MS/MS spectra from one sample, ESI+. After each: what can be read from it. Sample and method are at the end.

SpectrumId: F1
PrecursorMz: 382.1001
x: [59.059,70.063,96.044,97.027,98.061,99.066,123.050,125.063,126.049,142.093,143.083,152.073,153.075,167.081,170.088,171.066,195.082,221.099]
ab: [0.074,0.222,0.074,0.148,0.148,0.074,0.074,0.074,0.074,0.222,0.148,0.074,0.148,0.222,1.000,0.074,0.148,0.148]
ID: Small ions: 99.066 C3H7N4+, 98.061 C5H8NO+, 59.059 C2H7N2+. RT = 7.5 min

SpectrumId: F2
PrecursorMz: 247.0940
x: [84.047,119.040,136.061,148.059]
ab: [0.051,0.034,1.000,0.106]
ion: [null,null,"C5H6N5+",null]
ID: The ion is C10H11N6O2+. This scan alone may not settle the call. RT = 7.6 min.
Candidates for C10H10N6O2 [M+H]+, with the chance of each: Nc1ncnc2c1ncn2C1CCC(=O)NC1=O (in silico) 0.08 | O=C1CCC(C(=O)Nc2ncnc3nc[nH]c23)N1 (in silico) 0.04 | something else 0.88

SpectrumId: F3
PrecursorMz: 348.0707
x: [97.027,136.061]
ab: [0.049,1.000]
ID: [M+H]+ of C10H14N5O7P; a weak lead is adenosine 5'-monophosphate, Nc1ncnc2c1ncn2C1OC(COP(=O)(O)O)C(O)C1O or something close to it. RT = 7.6 min.
Candidates for C10H14N5O7P [M+H]+, with the chance of each: adenosine 5'-monophosphate, Nc1ncnc2c1ncn2C1OC(COP(=O)(O)O)C(O)C1O 0.48 | something else 0.52

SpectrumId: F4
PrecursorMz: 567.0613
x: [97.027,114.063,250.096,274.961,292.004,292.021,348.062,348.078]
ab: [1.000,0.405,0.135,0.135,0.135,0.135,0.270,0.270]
ion: ["C5H5O2+",null,null,null,null,"C9H11NO8P+","C9H20NO9P2+",null]
ID: [M+H]+ of C15H24N2O17P2; a weak lead is Uridine diphosphate glucose, O=c1nc(O)ccn1C1OC(COP(=O)(O)OP(=O)(O)OC2OC(CO)C(O)C(O)C2O)C(O)C1O or something close to it. Class: Pyrimidine nucleotides. This scan alone may not settle the call. RT = 7.6 min.
Candidates for C15H24N2O17P2 [M+H]+, with the chance of each: Uridine diphosphate glucose, O=c1nc(O)ccn1C1OC(COP(=O)(O)OP(=O)(O)OC2OC(CO)C(O)C(O)C2O)C(O)C1O 0.53 | O=c1ccn(C2OC(COP(=O)(O)OP(=O)(O)OC3OC(C(O)CO)C(O)C3O)C(O)C2O)c(=O)[nH]1 0.06 | O=c1ccn(C2OC(COP(=O)(O)OP(=O)(O)OC3C(O)C(O)C(O)C(O)C3O)C(O)C2O)c(=O)[nH]1 0.03 | something else 0.38

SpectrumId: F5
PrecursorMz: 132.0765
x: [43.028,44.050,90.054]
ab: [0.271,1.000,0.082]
ion: [null,"C2H6N+ loss of C2H4N2O2","C3H8NO2+ loss of CH2N2"]
ID: [M+H]+ of C4H9N3O2; probably Creatine, CN(CC(=O)O)C(=N)N or a near isomer. Class: Carboxylic acids and derivatives. RT = 7.6 min.
Candidates for C4H9N3O2 [M+H]+, with the chance of each: Creatine, CN(CC(=O)O)C(=N)N 0.45 | something else 0.55

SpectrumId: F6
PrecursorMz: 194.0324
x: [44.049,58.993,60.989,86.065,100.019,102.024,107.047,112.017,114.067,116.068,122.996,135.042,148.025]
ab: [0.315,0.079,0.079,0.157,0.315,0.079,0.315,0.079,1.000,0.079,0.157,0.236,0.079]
ion: ["C2H6N+",null,null,null,null,null,null,null,"C4H8N3O+ loss of HPO3",null,null,null,null]
ID: The ion is C4H9N3O4P+. RT = 7.6 min.
Candidates, with the chance of each: Phosphocreatine, CN(CC(=O)O)C(=N)NP(=O)(O)O as [M+H-H2O]+ 0.30 | Phosphocreatinine, CN1CC(=O)NC1=NP(=O)(O)O as [M+H]+ 0.30 | something else 0.40

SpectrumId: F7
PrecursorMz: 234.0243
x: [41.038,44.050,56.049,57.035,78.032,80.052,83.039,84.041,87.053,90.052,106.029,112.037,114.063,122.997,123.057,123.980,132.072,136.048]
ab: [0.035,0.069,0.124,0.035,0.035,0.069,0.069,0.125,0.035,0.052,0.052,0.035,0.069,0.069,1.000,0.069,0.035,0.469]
ion: [null,"C2H6N+","C3H6N+",null,null,null,null,"C2H7NNaO+",null,null,null,null,null,null,null,"CH3NO4P+",null,"C4H7N3NaO+ loss of H3PO4"]
ID: Likely Phosphocreatine, CN(CC(=O)O)C(=N)NP(=O)(O)O (C4H10N3O5P, [M+Na]+). Class: Carboxylic acids and derivatives. Another ion of the same compound would help confirm this. The spectrum may be mixed. RT = 7.6 min

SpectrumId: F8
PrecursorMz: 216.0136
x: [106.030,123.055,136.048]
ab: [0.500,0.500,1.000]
ion: [null,null,"C4H7N3NaO+ loss of HPO3"]
ID: The ion is C4H8N3NaO4P+. Another ion of the same compound would help confirm this. RT = 7.6 min

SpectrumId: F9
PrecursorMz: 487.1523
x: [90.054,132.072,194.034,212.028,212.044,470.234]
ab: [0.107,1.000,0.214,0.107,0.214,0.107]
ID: The ion is C18H28N2NaO12+. Another ion of the same compound would help confirm this. Much of the strong signal is not assigned to this ion. RT = 7.6 min

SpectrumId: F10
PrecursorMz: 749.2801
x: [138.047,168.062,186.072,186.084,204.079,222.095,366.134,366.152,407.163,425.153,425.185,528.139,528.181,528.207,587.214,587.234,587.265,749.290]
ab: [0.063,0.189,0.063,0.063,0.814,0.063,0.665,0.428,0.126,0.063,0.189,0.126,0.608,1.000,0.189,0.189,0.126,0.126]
ion: [null,null,null,null,"C15H10N+","C8H16NO6+","C21H20NO5+","C18H24NO7+",null,null,null,"C15H30NO19+",null,null,null,null,"C23H43N2O15+","precursor"]
ID: Best ion formula, uncertain: C28H49N2O21+. RT = 7.6 min.
Candidates for C28H48N2O21 [M+H]+, with the chance of each: CC(=O)NC1C(OC2C(O)OC(CO)C(O)C2O)OC(CO)C(OC2OC(CO)C(O)C(OC3OC(CO)C(O)C(O)C3O)C2NC(C)=O)C1O 0.15 | CC(=O)NC1C(O)OC(CO)C(OC2OC(CO)C(OC3OC(CO)C(OC4OC(CO)C(O)C(O)C4NC(C)=O)C(O)C3O)C(O)C2O)C1O 0.08 | beta-Galp-(1->3)-[beta-Galp-(1->4)-GlcpNAc-(1->6)]-GalpNAc, CC(=O)NC1C(OCC2OC(O)C(NC(C)=O)C(OC3OC(CO)C(O)C(O)C3O)C2O)OC(CO)C(OC2OC(CO)C(O)C(O)C2O)C1O 0.07 | beta-Galp-(1->4)-GlcpNAc-(1->3)-Galp-(1->3)-GlcpNAc, CC(=O)NC1C(OC2C(O)C(CO)OC(OC3C(O)C(CO)OC(O)C3NC(C)=O)C2O)OC(CO)C(OC2OC(CO)C(O)C(O)C2O)C1O 0.05 | CC(=O)NC1C(OC2C(CO)OC(OC3C(O)C(CO)OC(OC4C(CO)OC(O)C(O)C4O)C3NC(C)=O)C(O)C2O)OC(CO)C(O)C1O 0.05 | something else 0.60

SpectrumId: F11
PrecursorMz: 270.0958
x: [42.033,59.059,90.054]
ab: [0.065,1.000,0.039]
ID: Small ions: 59.059 C2H7N2+, 42.033 C2H4N+. RT = 7.6 min

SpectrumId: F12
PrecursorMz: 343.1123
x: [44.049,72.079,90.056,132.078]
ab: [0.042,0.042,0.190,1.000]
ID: Ranked ion formulas (unconfirmed): C14H19N2O8+ (85% of fragment height). Small ions: 90.056 C3H8NO2+. RT = 7.6 min

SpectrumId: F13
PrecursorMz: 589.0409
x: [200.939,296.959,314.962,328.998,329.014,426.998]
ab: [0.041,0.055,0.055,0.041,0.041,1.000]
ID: The ion is C15H24N2NaO17P2+. RT = 7.6 min

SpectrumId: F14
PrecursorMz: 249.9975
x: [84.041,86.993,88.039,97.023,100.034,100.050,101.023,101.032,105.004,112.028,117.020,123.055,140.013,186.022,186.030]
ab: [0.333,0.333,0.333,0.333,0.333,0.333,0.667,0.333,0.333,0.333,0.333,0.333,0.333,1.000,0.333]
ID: Best ion formula, uncertain: C4H10KN3O5P+. Another ion of the same compound would help confirm this. Much of the strong signal is not assigned to this ion. The spectrum may be mixed. RT = 7.6 min

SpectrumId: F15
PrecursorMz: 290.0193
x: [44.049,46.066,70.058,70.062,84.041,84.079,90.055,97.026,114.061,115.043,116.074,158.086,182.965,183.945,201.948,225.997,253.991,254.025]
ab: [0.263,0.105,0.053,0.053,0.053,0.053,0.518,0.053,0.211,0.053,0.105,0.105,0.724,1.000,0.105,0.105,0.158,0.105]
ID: Small ions: 90.055 C3H8NO2+, 84.079 C5H10N+, 46.066 C2H8N+, 44.049 C2H6N+. RT = 7.6 min

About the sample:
Source: Homo sapiens
Mass spectrometer: ABI Sciex 6600 TripleTOF
Study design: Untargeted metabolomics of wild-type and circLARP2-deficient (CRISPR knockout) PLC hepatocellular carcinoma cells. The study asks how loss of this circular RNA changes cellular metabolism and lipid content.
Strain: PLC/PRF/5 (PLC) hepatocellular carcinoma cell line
Material: Cultured cells
Genotype: circLARP2 knockout
Run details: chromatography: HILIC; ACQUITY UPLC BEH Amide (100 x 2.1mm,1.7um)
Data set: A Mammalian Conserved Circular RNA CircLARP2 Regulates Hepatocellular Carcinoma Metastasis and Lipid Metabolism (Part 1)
